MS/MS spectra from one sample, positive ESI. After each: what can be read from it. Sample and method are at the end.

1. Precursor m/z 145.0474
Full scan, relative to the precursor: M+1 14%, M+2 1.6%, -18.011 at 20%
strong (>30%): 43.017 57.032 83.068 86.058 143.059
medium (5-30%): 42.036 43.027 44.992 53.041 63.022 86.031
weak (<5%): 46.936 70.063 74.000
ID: Best ion formula, uncertain: C6H9O4+. A better scan would help confirm this. Much of the strong signal is not assigned to this ion. Elutes at 4.5 min. CE 20.

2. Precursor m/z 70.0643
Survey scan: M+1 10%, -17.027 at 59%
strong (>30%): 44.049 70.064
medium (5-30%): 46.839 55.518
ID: Best ion formula, uncertain: C4H8N+. A better scan would help confirm this. Elutes at 4.1 min. CE 20.
Peak assignments: 44.049 C2H6N+ (C2H2 lost); 70.064 C4H8N+ (precursor)

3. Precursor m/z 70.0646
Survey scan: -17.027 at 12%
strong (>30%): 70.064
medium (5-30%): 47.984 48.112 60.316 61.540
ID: Best ion formula, uncertain: C4H8N+. A better scan would help confirm this. Elutes at 4.1 min. CE 20.

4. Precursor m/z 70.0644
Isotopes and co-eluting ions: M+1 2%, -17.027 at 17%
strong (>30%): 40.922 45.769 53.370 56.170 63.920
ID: The ion is C4H8N+. Possibly formed in the source. Much of the strong signal is not assigned to this ion. Elutes at 4.6 min. CE 20.

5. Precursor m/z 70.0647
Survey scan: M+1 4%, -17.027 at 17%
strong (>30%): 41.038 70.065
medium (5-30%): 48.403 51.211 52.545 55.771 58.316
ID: The ion is C4H8N+. A better scan would help confirm this. Elutes at 4.6 min. CE 20.

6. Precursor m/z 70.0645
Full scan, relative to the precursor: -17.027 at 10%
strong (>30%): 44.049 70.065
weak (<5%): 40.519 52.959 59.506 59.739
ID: Best ion formula, uncertain: C4H8N+. A better scan would help confirm this. Elutes at 4.2 min. CE 20.
Peak assignments: 44.049 C2H6N+ (C2H2 lost); 70.065 C4H8N+ (precursor)

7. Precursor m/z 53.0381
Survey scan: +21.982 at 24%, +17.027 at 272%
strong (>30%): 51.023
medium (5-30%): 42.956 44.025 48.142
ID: Best ion formula, uncertain: C4H5+. Elutes at 4.4 min. CE 20.

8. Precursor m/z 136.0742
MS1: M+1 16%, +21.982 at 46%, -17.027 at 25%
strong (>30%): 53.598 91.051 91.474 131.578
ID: The ion is C8H10NO+. A better scan would help confirm this. Much of the strong signal is not assigned to this ion. Elutes at 4.2 min. CE 20.

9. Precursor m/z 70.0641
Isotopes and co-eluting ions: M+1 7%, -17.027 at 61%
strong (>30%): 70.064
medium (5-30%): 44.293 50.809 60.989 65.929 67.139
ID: Best ion formula, uncertain: C4H8N+. A better scan would help confirm this. Elutes at 4.3 min. CE 20.

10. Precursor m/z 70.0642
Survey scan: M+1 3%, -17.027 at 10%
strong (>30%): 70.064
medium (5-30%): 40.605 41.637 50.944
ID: Best ion formula, uncertain: C4H8N+. A better scan would help confirm this. Elutes at 4.0 min. CE 20.

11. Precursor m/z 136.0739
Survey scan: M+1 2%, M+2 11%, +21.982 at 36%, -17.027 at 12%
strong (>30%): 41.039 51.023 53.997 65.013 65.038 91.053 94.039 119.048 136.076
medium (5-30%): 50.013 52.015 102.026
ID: Best ion formula, uncertain: C8H10NO+. Elutes at 4.5 min. CE 20.
Peak assignments: 41.039 C3H5+ (C5H5NO lost); 51.023 C4H3+ (C4H7NO lost); 53.997 C2NO+ (C6H10 lost); 65.038 C5H5+ (C3H5NO lost); 91.053 C7H7+ (CH3NO lost); 119.048 C8H7O+ (NH3 lost); 136.076 C8H10NO+ (precursor)

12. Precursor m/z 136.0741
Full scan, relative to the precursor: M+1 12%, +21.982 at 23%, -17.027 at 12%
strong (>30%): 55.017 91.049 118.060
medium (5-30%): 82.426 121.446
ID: Best ion formula, uncertain: C8H10NO+. Elutes at 4.2 min. CE 20.

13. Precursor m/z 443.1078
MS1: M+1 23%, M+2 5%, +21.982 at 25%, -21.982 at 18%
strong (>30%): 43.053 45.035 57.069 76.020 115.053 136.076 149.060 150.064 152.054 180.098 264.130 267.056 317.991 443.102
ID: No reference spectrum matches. Ranked ion formulas (unconfirmed): C18H23N2O9S+ (score 0.10, explains 96%). Fragments with one fitting formula: 57.069 C4H9+, 45.035 C2H5O+, 43.053 C3H7+. Elutes at 4.5 min. CE 20.

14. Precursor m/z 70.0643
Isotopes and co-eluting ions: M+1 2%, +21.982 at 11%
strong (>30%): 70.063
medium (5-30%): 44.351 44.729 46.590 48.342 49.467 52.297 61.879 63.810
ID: The ion is C4H8N+. Possibly formed in the source. Elutes at 4.6 min. CE 20.

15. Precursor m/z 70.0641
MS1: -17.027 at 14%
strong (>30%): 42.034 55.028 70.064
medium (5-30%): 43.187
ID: Best ion formula, uncertain: C4H8N+. A better scan would help confirm this. Elutes at 4.0 min. CE 20.

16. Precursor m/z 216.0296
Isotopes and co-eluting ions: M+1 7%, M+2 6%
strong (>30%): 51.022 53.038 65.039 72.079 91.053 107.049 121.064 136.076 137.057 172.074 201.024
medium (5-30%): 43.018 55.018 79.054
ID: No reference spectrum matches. Ranked ion formulas (unconfirmed): C8H10NO4S+ (score 0.57, explains 71%). Top candidate: [M+H]+ of C8H9NO4S. If C8H10NO4S+: fragment formulas: 136.076 C8H10NO+, 121.064 C8H9O+, 107.049 C7H7O+, 91.053 C7H7+, 79.054 C6H7+, 65.039 C5H5+, 55.018 C3H3O+, 53.038 C4H5+, 51.022 C4H3+, 43.018 C2H3O+. Elutes at 4.5 min. CE 20.

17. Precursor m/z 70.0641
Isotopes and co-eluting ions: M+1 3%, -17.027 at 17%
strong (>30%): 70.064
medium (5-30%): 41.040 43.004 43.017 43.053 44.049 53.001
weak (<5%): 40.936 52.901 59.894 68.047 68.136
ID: Ion C4H8N+, likely [M+H]+ of C4H7N; structure open. A better scan would help confirm this. Elutes at 4.7 min. CE 20.
Peak assignments: 41.040 C3H5+ (CH3N lost); 43.053 C3H7+ (HCN lost); 44.049 C2H6N+ (C2H2 lost); 70.064 C4H8N+ (precursor)
Chance of each structure for C4H7N [M+H]+: 1-Pyrroline, C1=NCCC1: 0.15; Butyronitrile, CCCC#N: 0.04; none of these: 0.81

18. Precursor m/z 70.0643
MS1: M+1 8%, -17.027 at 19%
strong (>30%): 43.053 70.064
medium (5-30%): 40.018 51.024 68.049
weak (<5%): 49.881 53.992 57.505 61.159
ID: Ion C4H8N+, likely [M+H]+ of C4H7N; structure open. A better scan would help confirm this. Elutes at 4.7 min. CE 20.
Peak assignments: 40.018 C2H2N+ (C2H6 lost); 43.053 C3H7+ (HCN lost); 70.064 C4H8N+ (precursor)
Chance of each structure for C4H7N [M+H]+: 1-Pyrroline, C1=NCCC1: 0.32; Butyronitrile, CCCC#N: 0.05; none of these: 0.63

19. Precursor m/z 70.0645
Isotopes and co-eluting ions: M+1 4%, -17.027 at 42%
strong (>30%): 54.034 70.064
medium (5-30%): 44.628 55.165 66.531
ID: Ion C4H8N+, likely [M+H]+ of C4H7N; structure open. A better scan would help confirm this. Elutes at 4.3 min. CE 20.
Peak assignments: 54.034 C3H4N+ (CH4 lost); 70.064 C4H8N+ (precursor)
Chance of each structure for C4H7N [M+H]+: 1-Pyrroline, C1=NCCC1: 0.31; Butyronitrile, CCCC#N: 0.14; none of these: 0.55

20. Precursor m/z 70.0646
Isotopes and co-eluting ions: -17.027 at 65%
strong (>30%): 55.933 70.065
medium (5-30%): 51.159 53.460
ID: Best ion formula, uncertain: C4H8N+. A better scan would help confirm this. Elutes at 4.3 min. CE 20.

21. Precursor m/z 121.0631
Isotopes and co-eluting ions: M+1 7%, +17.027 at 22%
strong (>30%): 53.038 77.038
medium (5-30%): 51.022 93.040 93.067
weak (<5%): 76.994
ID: Best ion formula, uncertain: C8H9O+. Elutes at 4.4 min. CE 20.
Peak assignments: 51.022 C4H3+ (C4H6O lost); 53.038 C4H5+ (C4H4O lost); 77.038 C6H5+ (C2H4O lost)

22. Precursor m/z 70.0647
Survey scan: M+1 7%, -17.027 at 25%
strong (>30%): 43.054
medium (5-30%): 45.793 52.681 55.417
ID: Best ion formula, uncertain: C4H8N+. A better scan would help confirm this. Elutes at 3.9 min. CE 20.
Peak assignments: 43.054 C3H7+ (HCN lost)

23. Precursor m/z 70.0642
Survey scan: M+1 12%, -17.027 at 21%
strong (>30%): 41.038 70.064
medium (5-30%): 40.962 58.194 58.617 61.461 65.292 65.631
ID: Best ion formula, uncertain: C4H8N+. A better scan would help confirm this. Elutes at 4.2 min. CE 20.

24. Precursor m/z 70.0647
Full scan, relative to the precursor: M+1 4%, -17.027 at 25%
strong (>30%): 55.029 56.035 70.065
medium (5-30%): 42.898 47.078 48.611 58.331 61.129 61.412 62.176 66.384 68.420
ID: Best ion formula, uncertain: C4H8N+. A better scan would help confirm this. Much of the strong signal is not assigned to this ion. Elutes at 4.3 min. CE 20.

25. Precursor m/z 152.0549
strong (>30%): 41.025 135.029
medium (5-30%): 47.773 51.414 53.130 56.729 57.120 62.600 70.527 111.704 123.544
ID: Best ion formula, uncertain: C5H6N5O+. A better scan would help confirm this. Much of the strong signal is not assigned to this ion. Elutes at 4.3 min. CE 20.

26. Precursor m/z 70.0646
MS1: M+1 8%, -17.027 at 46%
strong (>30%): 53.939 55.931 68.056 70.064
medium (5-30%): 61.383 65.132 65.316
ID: Best ion formula, uncertain: C4H8N+. A better scan would help confirm this. Much of the strong signal is not assigned to this ion. Elutes at 4.3 min. CE 20.

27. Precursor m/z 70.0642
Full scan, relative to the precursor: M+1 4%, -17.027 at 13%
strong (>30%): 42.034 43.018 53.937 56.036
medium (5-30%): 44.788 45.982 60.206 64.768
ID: Best ion formula, uncertain: C4H8N+. A better scan would help confirm this. Much of the strong signal is not assigned to this ion. Elutes at 4.5 min. CE 20.

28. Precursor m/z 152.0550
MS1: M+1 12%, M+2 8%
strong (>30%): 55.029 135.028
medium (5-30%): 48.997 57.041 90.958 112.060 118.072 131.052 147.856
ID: Best ion formula, uncertain: C5H6N5O+. A better scan would help confirm this. Elutes at 4.3 min. CE 20.
Peak assignments: 55.029 C2H3N2+ (C3H3N3O lost); 135.028 C5H3N4O+ (NH3 lost)

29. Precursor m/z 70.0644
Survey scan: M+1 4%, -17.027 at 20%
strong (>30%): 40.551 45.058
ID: Best ion formula, uncertain: C4H8N+. A better scan would help confirm this. Elutes at 4.0 min. CE 20.

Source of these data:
Species: Homo sapiens
MS platform: Bruker TIMS tof MS
Extract: FASP filtrate
Material: urine
Run details: factor: Metabolite peak Area; sample source: Urine; chromatography: Reversed phase; Bruker Intensity Solo 1.8 C18-2 (2.1 × 100 mm 1.8 μm 90 Å)
Study: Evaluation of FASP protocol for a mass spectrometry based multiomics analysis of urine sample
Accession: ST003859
